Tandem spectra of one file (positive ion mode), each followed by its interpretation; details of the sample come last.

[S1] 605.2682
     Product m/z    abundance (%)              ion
         184.072               18     C7H10N3O3+
         195.040               14      C8H7N2O4+
         212.069               37     C11H8N4O+•
         229.094               62     C8H13N4O4+
         230.092               11    C12H12N3O2+
         263.138              100   C12H17N5O2+•
         264.145               11    C12H18N5O2+
         267.070               10       C9H15O9+
         301.121               20
         309.087               22    C17H13N2O4+
         326.108               21
         343.132               62
         344.133               18
         360.159               11
ID: Ion C26H37N8O9+, likely [M+H]+ of C26H36N8O9; structure open. RT = 181 s.
Ranked candidates for C26H36N8O9 [M+H]+: NC(=O)CC(N)C(=O)NC(CC(N)=O)C(=O)NC(CC(N)=O)C(=O)N1CCCC1C(=O)NC(Cc1ccccc1)C(=O)O (in silico) 23%; something else 77%

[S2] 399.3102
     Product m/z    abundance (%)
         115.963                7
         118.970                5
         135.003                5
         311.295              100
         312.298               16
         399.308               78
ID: Ranked ion formulas (unconfirmed): C23H43O5+ 0.27. RT = 465 s

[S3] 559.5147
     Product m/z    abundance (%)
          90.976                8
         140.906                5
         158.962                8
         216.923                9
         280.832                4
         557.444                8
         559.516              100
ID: Likely inorganic or metal-containing ion. RT = 725 s

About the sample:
Organism or sample type: Acinonyx jubatus
Acquired on: maXis
Time: day 16 of diet change
Health: healthy
Material: feces
Data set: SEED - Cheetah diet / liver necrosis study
Keywords: cheetah, liver, diet, food, fecal
